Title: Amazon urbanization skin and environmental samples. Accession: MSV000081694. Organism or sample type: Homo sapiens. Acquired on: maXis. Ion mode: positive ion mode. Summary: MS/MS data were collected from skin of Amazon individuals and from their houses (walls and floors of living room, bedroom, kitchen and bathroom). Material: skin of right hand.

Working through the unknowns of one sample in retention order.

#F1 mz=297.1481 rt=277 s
107.0493 = 999 C7H7O+
133.0634 = 162
160.0989 = 70
201.0464 = 72
219.1390 = 77
220.1113 = 86
263.2015 = 80
277.2181 = 91
278.2200 = 75
278.2560 = 80
279.1623 = 75
280.1662 = 68
293.1107 = 74
295.2317 = 68
ID: Tentative composition C19H21O3+. Estimated probability 0.81.
Chance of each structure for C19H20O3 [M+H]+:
Platyphyllenone, O=C(C=CCCc1ccc(O)cc1)CCc1ccc(O)cc1 (0.15)
other (0.85)

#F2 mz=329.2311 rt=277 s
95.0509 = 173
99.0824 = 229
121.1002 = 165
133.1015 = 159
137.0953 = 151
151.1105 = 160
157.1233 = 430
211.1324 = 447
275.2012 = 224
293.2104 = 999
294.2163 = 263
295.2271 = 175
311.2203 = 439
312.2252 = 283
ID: Tentative composition C18H33O5+.

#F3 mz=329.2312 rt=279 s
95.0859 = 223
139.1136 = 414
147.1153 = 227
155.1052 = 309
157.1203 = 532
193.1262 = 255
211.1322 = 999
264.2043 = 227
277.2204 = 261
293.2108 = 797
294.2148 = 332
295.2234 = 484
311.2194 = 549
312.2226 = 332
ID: Tentative composition C18H33O5+. Much of the strong signal is not assigned to this ion.

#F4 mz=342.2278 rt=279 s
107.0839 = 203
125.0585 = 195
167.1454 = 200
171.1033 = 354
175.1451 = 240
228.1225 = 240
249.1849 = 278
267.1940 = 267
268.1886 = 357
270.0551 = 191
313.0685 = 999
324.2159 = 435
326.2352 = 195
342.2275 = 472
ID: Tentative composition C18H32NO5+. Much of the strong signal is not assigned to this ion.

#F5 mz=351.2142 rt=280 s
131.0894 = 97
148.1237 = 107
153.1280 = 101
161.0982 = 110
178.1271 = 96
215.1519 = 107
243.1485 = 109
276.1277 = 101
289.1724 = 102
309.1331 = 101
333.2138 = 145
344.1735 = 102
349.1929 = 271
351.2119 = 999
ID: The ion is C18H32NaO5+. This ion alone may not settle the call.

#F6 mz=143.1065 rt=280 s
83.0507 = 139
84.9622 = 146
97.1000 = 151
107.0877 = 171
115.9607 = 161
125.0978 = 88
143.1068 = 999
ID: The ion is C8H15O2+. This scan alone may not settle the call.

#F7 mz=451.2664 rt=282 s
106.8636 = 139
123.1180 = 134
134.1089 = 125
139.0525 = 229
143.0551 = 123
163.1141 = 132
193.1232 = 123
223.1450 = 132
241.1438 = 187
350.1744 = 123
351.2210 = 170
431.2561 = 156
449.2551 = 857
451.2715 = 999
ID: Small ions: 123.1180 C9H15+.

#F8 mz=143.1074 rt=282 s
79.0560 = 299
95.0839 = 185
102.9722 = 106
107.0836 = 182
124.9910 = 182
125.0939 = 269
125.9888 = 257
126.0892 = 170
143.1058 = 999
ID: Tentative composition C8H15O2+.

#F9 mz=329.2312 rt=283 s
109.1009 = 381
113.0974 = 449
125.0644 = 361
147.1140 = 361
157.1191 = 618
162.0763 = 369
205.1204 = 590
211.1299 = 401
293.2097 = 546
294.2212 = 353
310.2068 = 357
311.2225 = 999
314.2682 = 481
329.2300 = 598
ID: Tentative composition C18H33O5+. This scan alone may not settle the call. Much of the strong signal is not assigned to this ion.

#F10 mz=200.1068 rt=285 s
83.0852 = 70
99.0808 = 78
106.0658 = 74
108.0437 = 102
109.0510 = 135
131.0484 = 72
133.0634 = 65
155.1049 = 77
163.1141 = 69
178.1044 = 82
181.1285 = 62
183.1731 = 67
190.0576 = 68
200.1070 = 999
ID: Ion C13H14NO+, likely [M+H]+ of C13H13NO; structure open.

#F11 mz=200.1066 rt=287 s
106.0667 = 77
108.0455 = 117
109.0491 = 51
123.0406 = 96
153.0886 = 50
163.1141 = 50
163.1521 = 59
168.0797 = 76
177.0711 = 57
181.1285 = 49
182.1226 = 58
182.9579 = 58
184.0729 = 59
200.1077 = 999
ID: Precursor loses CH4O to 168.0797. Small ions: 108.0455 C6H6NO+.

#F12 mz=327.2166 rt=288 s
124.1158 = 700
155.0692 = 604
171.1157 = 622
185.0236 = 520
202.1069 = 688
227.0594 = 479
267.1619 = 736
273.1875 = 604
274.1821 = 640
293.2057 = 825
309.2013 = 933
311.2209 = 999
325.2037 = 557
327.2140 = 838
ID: Tentative composition C18H31O5+. Much of the strong signal is not assigned to this ion.

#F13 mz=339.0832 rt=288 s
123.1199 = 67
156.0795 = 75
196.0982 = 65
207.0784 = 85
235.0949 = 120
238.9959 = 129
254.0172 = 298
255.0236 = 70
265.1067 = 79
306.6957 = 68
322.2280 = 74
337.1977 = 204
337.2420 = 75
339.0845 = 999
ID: [M+Na]+ of C17H16O6; best candidate, uncertain: Byakangelicol, COc1c2ccoc2c(OCC2OC2(C)C)c2oc(=O)ccc12.

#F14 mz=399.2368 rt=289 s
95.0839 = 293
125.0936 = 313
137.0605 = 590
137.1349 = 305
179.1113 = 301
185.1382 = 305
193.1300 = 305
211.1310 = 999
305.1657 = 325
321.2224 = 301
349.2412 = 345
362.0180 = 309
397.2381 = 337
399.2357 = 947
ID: Tentative composition C21H35O7+. This scan alone may not settle the call. Much of the strong signal is not assigned to this ion.

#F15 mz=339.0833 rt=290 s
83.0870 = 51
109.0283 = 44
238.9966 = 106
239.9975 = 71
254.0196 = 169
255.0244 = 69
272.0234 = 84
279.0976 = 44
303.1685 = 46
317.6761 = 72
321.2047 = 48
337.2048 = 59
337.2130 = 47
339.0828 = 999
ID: [M+Na]+ of C17H16O6; best candidate, uncertain: Byakangelicol, COc1c2ccoc2c(OCC2OC2(C)C)c2oc(=O)ccc12.
